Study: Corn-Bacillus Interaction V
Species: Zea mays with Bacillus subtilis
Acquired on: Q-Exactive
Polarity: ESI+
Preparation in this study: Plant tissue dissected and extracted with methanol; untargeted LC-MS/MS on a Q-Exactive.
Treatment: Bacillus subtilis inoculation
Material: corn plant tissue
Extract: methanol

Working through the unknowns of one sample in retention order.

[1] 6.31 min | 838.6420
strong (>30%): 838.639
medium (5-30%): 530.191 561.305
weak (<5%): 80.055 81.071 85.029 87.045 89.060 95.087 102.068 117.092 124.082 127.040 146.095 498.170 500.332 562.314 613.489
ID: Best ion formula, uncertain: C46H89NNaO10+. This ion alone may not settle the call.

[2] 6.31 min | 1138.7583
strong (>30%): 163.112 [C11H15O+] 219.175 [C15H23O+] 563.229
medium (5-30%): 83.050 [C5H7O+] 107.049 [C7H7O+] 149.060 [C9H9O2+] 205.122 [C13H17O2+] 220.181 [C15H24O+•] 415.178 [C26H25NO4+•] 564.231 619.290 620.303 675.354 [C40H51O9+] 676.369 [C36H54NO11+] 729.291 [C41H45O12+] 731.416 [C44H59O9+] 732.421 [C44H60O9+•] 787.502 [C45H71O11+]
ID: Best ion formula, uncertain: C69H104NO12+. Confidence 0.55.
Possible structures for C69H100O12 [M+NH4]+ (probability): CC(C)(C)c1cc(CCC(=O)OC(OC(=O)CCc2cc(C(C)(C)C)c(O)c(C(C)(C)C)c2)(OC(=O)CCc2cc(C(C)(C)C)c(O)c(C(C)(C)C)c2)OC(=O)CCc2cc(C(C)(C)C)c(O)c(C(C)(C)C)c2)cc(C(C)(C)C)c1O (0.11); CC(C)(C)c1cc(CCC(=O)OCC(COC(=O)CCc2cc(C(C)(C)C)c(O)c(C(C)(C)C)c2)(COC(=O)CCc2cc(C(C)(C)C)c(O)c(C(C)(C)C)c2)COC(=O)CCc2cc(C(C)(C)C)c(O)c(C(C)(C)C)c2)ccc1O (0.09); not listed (0.80)

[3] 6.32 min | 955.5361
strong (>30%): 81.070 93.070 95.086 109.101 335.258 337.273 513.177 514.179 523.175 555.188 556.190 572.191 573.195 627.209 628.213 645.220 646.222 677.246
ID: Fragments with one fitting formula: 109.101 C8H13+, 95.086 C7H11+, 93.070 C7H9+, 81.070 C6H9+. No formula scored well. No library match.

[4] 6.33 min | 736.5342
strong (>30%): 736.534 [precursor]
weak (<5%): 75.045 [C3H7O2+] 80.055 87.045 [C4H7O2+] 89.061 102.068 113.022 117.091 [C6H13O2+] 124.081 146.096 [C10H12N+] 168.109 175.135 [C12H17N+•] 185.045 [C8H9O5+] 320.255 [C18H35NNaO2+] 482.309 483.320 [C26H45NO7+•] 556.480
ID: Tentatively the lipid HexCer 34:2;O3 (C40H75NO9, [M+Na]+). Confidence 0.78.

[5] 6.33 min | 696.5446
strong (>30%): 262.253 [C18H32N+]
medium (5-30%): 81.070 [C6H9+] 94.065 [C6H8N+] 119.086 [C9H11+] 121.101 [C9H13+] 250.253 [C17H32N+] 263.256 280.263 [C18H34NO+] 516.477 [C34H62NO2+ loss of C6H12O6]
weak (<5%): 93.070 [C7H9+] 95.086 [C7H11+] 107.086 [C8H11+] 517.479 518.491 [C34H64NO2+ loss of C6H10O6]
ID: Tentatively the lipid HexCer 34:3;O2 (C40H73NO8, [M+H]+). Confidence 0.55.

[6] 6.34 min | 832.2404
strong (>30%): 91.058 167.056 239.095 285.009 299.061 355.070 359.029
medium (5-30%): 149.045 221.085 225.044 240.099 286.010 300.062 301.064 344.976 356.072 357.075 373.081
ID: Reads as siloxane background ion. Confidence 0.95.

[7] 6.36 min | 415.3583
strong (>30%): 151.076 [C9H11O2+]
medium (5-30%): 119.086 [C9H11+] 150.068 152.082 177.091 [C11H13O2+] 191.107 [C12H15O2+] 205.123 [C13H17O2+]
weak (<5%): 135.082 165.093
ID: Best ion formula, uncertain: C28H47O2+. Likely class: Prenol lipids. Confidence 0.87.
Possible structures for C28H46O2 [M+H]+ (probability): CC(C)=CCCC(C)CCCC(C)CCCC1(C)CCc2cc(O)c(C)c(C)c2O1 (0.28); CC(C)=CCCC(C)CCCC(C)CCCC1(C)CCc2c(C)c(O)cc(C)c2O1 (0.13); not listed (0.59)

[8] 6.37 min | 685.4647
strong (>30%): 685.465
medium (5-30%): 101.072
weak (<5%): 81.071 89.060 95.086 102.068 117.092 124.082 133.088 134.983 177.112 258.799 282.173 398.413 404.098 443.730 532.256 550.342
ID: Fragments with one fitting formula: 95.086 C7H11+, 89.060 C4H9O2+, 81.071 C6H9+. No formula scored well. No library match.

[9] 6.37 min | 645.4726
strong (>30%): 177.055 [C10H9O3+]
medium (5-30%): 75.044 [C3H7O2+] 95.086 [C7H11+] 145.028 [C9H5O2+] 165.127 [C11H17O+] 178.058 335.220 645.470 [precursor]
weak (<5%): 333.208
ID: Best ion formula, uncertain: C39H65O7+. This scan alone may not settle the call. Confidence 0.85.
Possible structures (probability): COc1cc(C=CC(=O)OCCCCCCCCCCCCCCCCCCCCCCCCCC(=O)OCC(O)CO)ccc1O as [M+H-H2O]+ (0.22); COc1cc(C=CC(=O)OCC2COC(=O)CCCCCCCCCCCCCCCCCCCCCCCCCO2)ccc1O as [M+H]+ (in silico) (0.09); not listed (0.69)

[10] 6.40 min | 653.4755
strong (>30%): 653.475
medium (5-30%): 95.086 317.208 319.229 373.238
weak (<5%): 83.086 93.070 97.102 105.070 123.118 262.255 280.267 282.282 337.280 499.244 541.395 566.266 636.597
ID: Best ion formula, uncertain: C39H66NaO6+. This scan alone may not settle the call.

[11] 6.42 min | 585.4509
strong (>30%): 81.070 [C6H9+] 83.086 [C6H11+] 91.054 [C7H7+] 93.070 [C7H9+] 95.049 [C6H7O+] 95.086 [C7H11+] 105.070 [C8H9+] 107.086 [C8H11+] 109.101 [C8H13+] 119.086 [C9H11+] 121.101 [C9H13+] 133.101 [C10H13+] 145.102 [C11H13+] 147.117 [C11H15+] 149.096 [C10H13O+] 159.118 [C12H15+] 163.112 [C11H15O+] 275.200 [C18H27O2+]
ID: Best ion formula, uncertain: C37H61O5+.

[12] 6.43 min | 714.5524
strong (>30%): 262.253 [C18H32N+]
medium (5-30%): 81.071 [C6H9+] 95.087 [C7H11+] 107.087 221.084 249.079 250.257 263.257 265.075 267.086 [C13H15O6+] 280.268 285.101 341.166 516.477 [C34H62NO2+ loss of C6H14O7] 517.484 [C31H65O5+ loss of C9H11NO4] 534.498
weak (<5%): 93.071 [C7H9+] 121.102 [C9H13+]
ID: Tentatively the lipid HexCer 34:2;O3 (C40H75NO9, [M+H]+). This scan alone may not settle the call. Confidence 0.91.

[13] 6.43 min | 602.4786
strong (>30%): 275.200 [C18H27O2+] 307.226 [C19H31O3+]
medium (5-30%): 81.070 [C6H9+] 83.086 [C6H11+] 93.070 [C7H9+] 105.070 [C8H9+] 107.086 [C8H11+] 119.086 [C9H11+] 121.101 [C9H13+] 133.101 [C10H13+] 145.101 [C11H13+] 147.117 [C11H15+] 149.096 [C10H13O+] 159.117 [C12H15+] 163.112 [C11H15O+] 239.179 [C18H23+] 257.190 [C18H25O+] 276.204
ID: Best ion formula, uncertain: C37H64NO5+. Confidence 0.56.

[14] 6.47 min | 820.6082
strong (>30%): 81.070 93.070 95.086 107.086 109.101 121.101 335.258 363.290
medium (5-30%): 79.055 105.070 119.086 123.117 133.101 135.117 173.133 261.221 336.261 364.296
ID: Fragments with one fitting formula: 173.133 C13H17+, 135.117 C10H15+, 133.101 C10H13+, 123.117 C9H15+, 121.101 C9H13+, 119.086 C9H11+, 109.101 C8H13+, 107.086 C8H11+, 105.070 C8H9+, 95.086 C7H11+, 93.070 C7H9+, 81.070 C6H9+, 79.055 C6H7+. No formula scored well. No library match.

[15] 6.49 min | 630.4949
strong (>30%): 151.075 [C9H11O2+] 169.050 [C8H9O4+] 195.065 [C10H11O4+] 197.081 [C10H13O4+] 241.071 [C11H13O6+] 297.133 [C15H21O6+]
medium (5-30%): 75.044 [C3H7O2+] 95.086 [C7H11+] 123.081 [C8H11O+] 141.056 167.073 169.087 [C9H13O3+] 179.073 221.045 [C11H9O5+] 223.061 [C11H11O5+] 242.074 259.085 519.413
ID: C35H68NO8+; most likely C35H64O8 as [M+NH4]+. No structure assigned. Confidence 0.79.

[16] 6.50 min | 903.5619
strong (>30%): 356.137 [C19H20N2O5+•] 503.245 537.248 [C32H33N4O4+] 538.255 [C29H36N3O7+] 547.232 550.218 [C32H30N4O5+•] 565.246 [C33H33N4O5+] 581.258 606.244 [C35H34N4O6+•] 607.252 [C35H35N4O6+] 624.255 [C35H36N4O7+•] 625.264 [C35H37N4O7+] 626.270 885.558 [C55H73N4O6+ loss of H2O]
medium (5-30%): 546.233 566.257 [C35H36NO6+] 582.262 [C34H36N3O6+] 623.248 [C35H35N4O7+]
ID: Best ion formula, uncertain: C55H75N4O7+. Likely class: Tetrapyrroles and derivatives. Confidence 0.58.

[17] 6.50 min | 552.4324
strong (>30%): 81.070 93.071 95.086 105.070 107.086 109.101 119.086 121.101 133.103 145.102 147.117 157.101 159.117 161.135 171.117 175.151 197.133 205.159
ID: Fragments with one fitting formula: 171.117 C13H15+, 159.117 C12H15+, 157.101 C12H13+, 147.117 C11H15+, 145.102 C11H13+, 121.101 C9H13+, 119.086 C9H11+, 109.101 C8H13+, 107.086 C8H11+, 105.070 C8H9+, 95.086 C7H11+, 93.071 C7H9+, 81.070 C6H9+. No formula scored well. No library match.

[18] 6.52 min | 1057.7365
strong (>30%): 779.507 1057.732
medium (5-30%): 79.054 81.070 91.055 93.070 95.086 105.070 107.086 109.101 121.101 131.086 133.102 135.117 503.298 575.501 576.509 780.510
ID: Fragments with one fitting formula: 135.117 C10H15+, 133.102 C10H13+, 131.086 C10H11+, 121.101 C9H13+, 109.101 C8H13+, 107.086 C8H11+, 105.070 C8H9+, 95.086 C7H11+, 93.070 C7H9+, 91.055 C7H7+, 81.070 C6H9+, 79.054 C6H7+. No formula scored well. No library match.

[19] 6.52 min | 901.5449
strong (>30%): 545.218 [C33H29N4O4+] 605.240 [C35H33N4O6+] 623.250 [C35H35N4O7+] 624.254
medium (5-30%): 499.212 517.223 518.229 529.223 535.235 [C32H31N4O4+] 537.249 [C32H33N4O4+] 546.222 563.244 [C36H35O6+] 565.244 [C33H33N4O5+] 573.215 [C34H29N4O5+] 581.239 [C33H33N4O6+] 606.242 607.252 [C35H35N4O6+] 625.263 [C35H37N4O7+]
ID: C55H73N4O7+; most likely C55H72N4O7 as [M+H]+. No structure assigned. Likely class: Tetrapyrroles and derivatives. Confidence 0.88.
Possible structures for C55H72N4O7 [M+H]+ (probability): C=Cc1c(C)c2cc3nc(c4c5[nH]c(cc6nc(cc1[nH]2)C(C=O)=C6CC)c(C)c5C(=O)C4(O)C(=O)OC)C(CCC(=O)OCC=C(C)CCCC(C)CCCC(C)CCCC(C)C)C3C (0.25); not listed (0.75)

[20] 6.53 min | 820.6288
strong (>30%): 820.627 [precursor]
weak (<5%): 81.071 [C6H9+] 87.044 [C4H7O2+] 89.061 95.086 [C7H11+] 102.068 115.076 [C6H11O2+] 117.092 124.082 133.086 168.108 177.056 [C13H7N+•] 190.121 [C10H17NNaO+] 265.110 [C17H15NO2+•] 315.209 335.262 [C24H33N+•] 404.358 482.317
ID: Ion formula C46H87NNaO9+; adduct and structure open. Likely class: Sphingolipids. This ion alone may not settle the call. Confidence 0.94.

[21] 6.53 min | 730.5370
strong (>30%): 193.086 [C11H13O3+] 221.081 [C12H13O4+] 239.091 [C12H15O5+] 257.102 294.133 [C15H20NO5+]
medium (5-30%): 89.061 102.069 117.092 124.082 146.096 [C10H12N+] 240.099 [C8H19NO5P+] 258.110 [C8H21NO6P+] 263.095 319.134 379.156 391.291 447.355 477.326
ID: [M+H]+ of C40H76NO8P; a weak lead is PE-NMe(16:1(9Z)/18:1(11Z)), CCCCCCC=CCCCCCCCCCC(=O)OC(COC(=O)CCCCCCCC=CCCCCCC)COP(=O)(O)OCCNC or something close to it. Likely class: Glycerophospholipids. This scan alone may not settle the call. Confidence 0.51.

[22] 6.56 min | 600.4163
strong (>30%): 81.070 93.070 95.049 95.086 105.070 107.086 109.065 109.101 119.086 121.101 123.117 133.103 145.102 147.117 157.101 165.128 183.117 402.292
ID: Fragments with one fitting formula: 165.128 C11H17O+, 157.101 C12H13+, 147.117 C11H15+, 145.102 C11H13+, 123.117 C9H15+, 121.101 C9H13+, 119.086 C9H11+, 109.101 C8H13+, 109.065 C7H9O+, 107.086 C8H11+, 105.070 C8H9+, 95.086 C7H11+, 93.070 C7H9+, 81.070 C6H9+. No formula scored well. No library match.

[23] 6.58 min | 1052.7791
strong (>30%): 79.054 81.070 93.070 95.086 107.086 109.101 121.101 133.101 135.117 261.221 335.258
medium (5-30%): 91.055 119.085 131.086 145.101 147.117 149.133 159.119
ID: Fragments with one fitting formula: 149.133 C11H17+, 147.117 C11H15+, 145.101 C11H13+, 135.117 C10H15+, 133.101 C10H13+, 131.086 C10H11+, 121.101 C9H13+, 119.085 C9H11+, 109.101 C8H13+, 107.086 C8H11+, 95.086 C7H11+, 93.070 C7H9+, 91.055 C7H7+, 81.070 C6H9+, 79.054 C6H7+. No formula scored well. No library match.

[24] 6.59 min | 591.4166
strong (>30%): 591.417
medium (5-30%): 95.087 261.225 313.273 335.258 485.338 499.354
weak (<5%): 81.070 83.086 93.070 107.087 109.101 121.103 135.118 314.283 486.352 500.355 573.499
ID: Ion formula C40H56NaO2+; adduct and structure open. This ion alone may not settle the call.

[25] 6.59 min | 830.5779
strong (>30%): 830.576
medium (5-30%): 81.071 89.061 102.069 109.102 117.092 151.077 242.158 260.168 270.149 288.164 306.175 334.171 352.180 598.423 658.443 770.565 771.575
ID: Fragments with one fitting formula: 89.061 C4H9O2+, 81.071 C6H9+. No formula scored well. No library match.
